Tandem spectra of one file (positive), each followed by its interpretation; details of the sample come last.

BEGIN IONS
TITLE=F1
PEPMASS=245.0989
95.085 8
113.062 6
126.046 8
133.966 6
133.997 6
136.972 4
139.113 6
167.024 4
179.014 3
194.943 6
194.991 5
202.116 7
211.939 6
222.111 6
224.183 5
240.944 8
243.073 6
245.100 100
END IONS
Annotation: Ion formula probably C9H18NaO6+. Another ion of the same compound would help confirm this. It comes off at 0.7 min.

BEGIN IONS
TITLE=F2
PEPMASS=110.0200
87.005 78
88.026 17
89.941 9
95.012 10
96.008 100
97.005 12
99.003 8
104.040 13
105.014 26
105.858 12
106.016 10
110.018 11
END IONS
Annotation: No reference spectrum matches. No formula scored well. It comes off at 1.0 min.

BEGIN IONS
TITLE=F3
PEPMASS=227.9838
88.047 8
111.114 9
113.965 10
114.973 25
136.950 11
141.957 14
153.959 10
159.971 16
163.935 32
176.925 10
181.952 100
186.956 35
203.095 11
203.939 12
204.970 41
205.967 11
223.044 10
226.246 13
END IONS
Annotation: Reads as inorganic or metal-containing ion. A better scan would help confirm this. Confidence 0.78. It comes off at 1.0 min.

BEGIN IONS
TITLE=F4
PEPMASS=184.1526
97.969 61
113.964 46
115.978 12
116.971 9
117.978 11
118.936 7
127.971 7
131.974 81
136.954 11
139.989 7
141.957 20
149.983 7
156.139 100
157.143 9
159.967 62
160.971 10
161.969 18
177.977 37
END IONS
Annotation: The ion is C10H19N2O+. The selected precursor is its M+1 isotope peak. It comes off at 1.5 min.

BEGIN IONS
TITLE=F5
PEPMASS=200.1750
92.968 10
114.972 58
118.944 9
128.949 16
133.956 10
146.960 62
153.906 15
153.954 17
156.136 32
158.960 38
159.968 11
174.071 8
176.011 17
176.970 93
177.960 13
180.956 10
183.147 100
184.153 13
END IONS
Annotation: Ion formula probably C10H22N3O+. A better scan would help confirm this. Some main peaks are unassigned, so the spectrum may be mixed. It comes off at 1.6 min.

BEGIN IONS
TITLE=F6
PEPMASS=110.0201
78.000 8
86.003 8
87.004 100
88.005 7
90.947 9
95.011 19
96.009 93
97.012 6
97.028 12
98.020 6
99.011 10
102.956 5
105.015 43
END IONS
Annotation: Probably not a sample metabolite as such: magnesium adduct ion, MgC2H4N3O+. A better scan would help confirm this. Confidence 0.90. It comes off at 2.3 min.

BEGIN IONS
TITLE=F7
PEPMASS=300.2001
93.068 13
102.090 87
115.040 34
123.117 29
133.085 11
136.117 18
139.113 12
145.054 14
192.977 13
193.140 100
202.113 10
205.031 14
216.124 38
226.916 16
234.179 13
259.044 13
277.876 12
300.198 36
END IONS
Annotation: Ion formula probably C12H30NO7+. A better scan would help confirm this. It comes off at 2.5 min.

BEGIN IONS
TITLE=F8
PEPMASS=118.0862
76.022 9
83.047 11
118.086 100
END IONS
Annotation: The ion is C5H12NO2+. A better scan would help confirm this. It comes off at 2.9 min.

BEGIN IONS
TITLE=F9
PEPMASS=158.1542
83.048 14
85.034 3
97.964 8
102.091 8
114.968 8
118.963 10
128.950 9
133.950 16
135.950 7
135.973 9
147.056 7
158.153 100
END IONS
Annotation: Ion formula probably C9H20NO+. It comes off at 3.1 min.

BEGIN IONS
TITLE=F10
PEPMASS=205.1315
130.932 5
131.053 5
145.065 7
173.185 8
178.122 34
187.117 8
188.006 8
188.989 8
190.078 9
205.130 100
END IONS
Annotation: Ion formula probably C10H18N2NaO+. A better scan would help confirm this. It comes off at 3.1 min.

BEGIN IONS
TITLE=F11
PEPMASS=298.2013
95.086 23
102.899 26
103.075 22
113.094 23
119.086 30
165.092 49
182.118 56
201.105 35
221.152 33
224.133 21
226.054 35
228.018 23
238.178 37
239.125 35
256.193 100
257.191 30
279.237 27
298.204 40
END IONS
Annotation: Ion formula probably C16H28NO4+. A better scan would help confirm this. It comes off at 3.2 min.

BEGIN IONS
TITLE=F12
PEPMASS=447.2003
81.071 8 C6H9+
83.048 13
107.081 7
119.085 7 C9H11+
129.057 6
130.057 8
133.065 100 C9H9O+
134.071 19
151.076 14 C9H11O2+
168.976 7
185.887 7
281.137 11 C15H21O5+
297.140 6
386.039 9
390.080 8
434.876 6
445.078 9
445.240 12
END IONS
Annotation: Ion formula probably C24H31O8+. Confidence 0.86. It comes off at 3.2 min.

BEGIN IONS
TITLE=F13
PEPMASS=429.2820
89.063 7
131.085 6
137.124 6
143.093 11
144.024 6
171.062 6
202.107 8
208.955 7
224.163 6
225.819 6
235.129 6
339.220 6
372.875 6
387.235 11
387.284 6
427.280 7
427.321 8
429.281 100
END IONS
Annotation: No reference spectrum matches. No formula scored well. Neutral losses: C3H6 to 387.235. It comes off at 3.3 min.

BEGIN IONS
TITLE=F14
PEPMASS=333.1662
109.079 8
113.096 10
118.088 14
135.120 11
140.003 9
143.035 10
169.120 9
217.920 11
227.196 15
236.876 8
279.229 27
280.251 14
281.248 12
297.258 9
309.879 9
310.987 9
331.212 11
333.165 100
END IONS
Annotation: Ion formula probably C17H26NaO5+. Another ion of the same compound would help confirm this. Some main peaks are unassigned, so the spectrum may be mixed. It comes off at 3.4 min.

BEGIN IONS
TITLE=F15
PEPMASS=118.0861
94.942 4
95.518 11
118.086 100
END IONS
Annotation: Ion formula probably C5H12NO2+. A better scan would help confirm this. It comes off at 3.4 min.

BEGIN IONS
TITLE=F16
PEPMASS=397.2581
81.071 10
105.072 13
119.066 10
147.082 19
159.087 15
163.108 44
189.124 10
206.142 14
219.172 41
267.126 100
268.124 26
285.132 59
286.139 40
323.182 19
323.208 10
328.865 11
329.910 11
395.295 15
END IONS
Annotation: Ion formula probably C22H37O6+. Some main peaks are unassigned, so the spectrum may be mixed. It comes off at 3.5 min.

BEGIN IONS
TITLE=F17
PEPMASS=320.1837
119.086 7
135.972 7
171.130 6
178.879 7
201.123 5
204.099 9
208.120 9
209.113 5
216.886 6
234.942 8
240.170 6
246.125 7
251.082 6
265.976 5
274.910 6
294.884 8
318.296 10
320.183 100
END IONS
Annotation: Ion formula probably C16H27NNaO4+. A better scan would help confirm this. It comes off at 3.9 min.

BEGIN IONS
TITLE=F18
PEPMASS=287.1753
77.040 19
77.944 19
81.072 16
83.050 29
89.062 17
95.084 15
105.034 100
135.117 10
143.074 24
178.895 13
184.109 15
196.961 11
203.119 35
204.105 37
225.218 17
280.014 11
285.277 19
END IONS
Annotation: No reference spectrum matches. No formula scored well. It comes off at 4.1 min.

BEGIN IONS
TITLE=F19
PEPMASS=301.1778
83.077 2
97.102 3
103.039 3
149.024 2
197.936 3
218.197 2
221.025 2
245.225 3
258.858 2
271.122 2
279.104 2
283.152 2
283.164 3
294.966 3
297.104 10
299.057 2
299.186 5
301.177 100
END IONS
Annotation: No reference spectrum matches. No formula scored well. It comes off at 4.2 min.

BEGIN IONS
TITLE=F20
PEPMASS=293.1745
109.099 4
127.042 6
129.056 5
137.060 5 C8H9O2+
139.042 9
145.104 4
153.053 5
180.065 5
181.048 8 C9H9O4+
181.116 4
182.055 5
191.101 5
195.109 5
209.118 20 C12H17O3+ loss of C5H8O
237.111 100 C13H17O4+ loss of C4H8
238.113 23
291.230 9
293.174 37 C17H25O4+ precursor
END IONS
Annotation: C17H25O4+; most likely C17H24O4 as [M+H]+. No structure assigned. Confidence 0.79. It comes off at 4.6 min.

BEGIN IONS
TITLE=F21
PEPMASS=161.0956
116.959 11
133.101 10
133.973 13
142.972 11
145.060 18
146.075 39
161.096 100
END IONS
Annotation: Ion formula probably C11H13O+. It comes off at 4.6 min.

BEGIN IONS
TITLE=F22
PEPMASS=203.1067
105.070 14 C8H9+ loss of C5H6O2
115.052 11
117.060 17
118.031 14
121.065 31 C8H9O+ loss of C5H6O
131.034 19
133.102 13 C10H13+ loss of C3H2O2
146.072 12 C10H10O+•
148.977 14
150.958 5
155.058 12
156.880 9
161.096 100 C11H13O+ loss of C2H2O
162.105 12 C11H14O+•
167.146 29
174.186 12
203.104 25 C13H15O2+ precursor
END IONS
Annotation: C13H15O2+; most likely C13H14O2 as [M+H]+. No structure assigned. Confidence 0.89. It comes off at 4.6 min.
Chance of each structure for C13H14O2 [M+H]+: 0.30 octadecanoyl-[ACP], C=C(C)C1Cc2cc(C(C)=O)ccc2O1; 0.70 other

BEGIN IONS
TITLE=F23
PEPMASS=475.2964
153.066 2
251.047 55 C12H12O4P+
252.051 7
269.055 3
307.109 21 C16H20O4P+
363.173 100 C20H28O4P+
364.174 17
366.184 2
419.232 53 C24H36O4P+ loss of C4H8
420.239 8
475.295 4 C28H44O4P+ precursor
END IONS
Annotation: C28H44O4P+; most likely C28H43O4P as [M+H]+. No structure assigned. Likely class: Organic phosphoric acids and derivatives. Confidence 0.88. It comes off at 4.7 min.
Chance of each structure for C28H43O4P [M+H]+: 0.30 bis(2,4-ditert-butylphenyl) hydrogen phosphate, CC(C)(C)c1ccc(OP(=O)(O)Oc2ccc(C(C)(C)C)cc2C(C)(C)C)c(C(C)(C)C)c1; 0.07 bis(2,6-ditert-butylphenyl) hydrogen phosphate, CC(C)(C)c1cccc(C(C)(C)C)c1OP(=O)(O)Oc1c(C(C)(C)C)cccc1C(C)(C)C; 0.04 CC(C)(C)CC(C)(C)c1ccc(OP(=O)(O)Oc2ccc(C(C)(C)CC(C)(C)C)cc2)cc1; 0.03 bis(3,5-ditert-butylphenyl) hydrogen phosphate, CC(C)(C)c1cc(OP(=O)(O)Oc2cc(C(C)(C)C)cc(C(C)(C)C)c2)cc(C(C)(C)C)c1; 0.56 other

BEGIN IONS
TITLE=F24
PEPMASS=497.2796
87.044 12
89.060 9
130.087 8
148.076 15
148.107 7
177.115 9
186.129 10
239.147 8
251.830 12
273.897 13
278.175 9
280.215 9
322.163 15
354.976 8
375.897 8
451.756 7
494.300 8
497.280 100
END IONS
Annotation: The ion is C28H43NaO4P+. Another ion of the same compound would help confirm this. It comes off at 4.8 min.

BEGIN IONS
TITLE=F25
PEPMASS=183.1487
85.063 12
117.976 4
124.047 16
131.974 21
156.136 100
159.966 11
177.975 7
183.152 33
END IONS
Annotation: Ion formula probably C10H19N2O+. This spectrum alone may not be enough to confirm it. Some main peaks are unassigned, so the spectrum may be mixed. It comes off at 5.0 min.

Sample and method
Instrument: maXis
Study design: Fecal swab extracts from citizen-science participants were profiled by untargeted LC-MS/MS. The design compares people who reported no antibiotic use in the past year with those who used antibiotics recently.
Method: RP C18 LC-MS/MS positive, maXis qTOF
Run type: blank
Title: AMG 500 antibiotics 09222016
Repository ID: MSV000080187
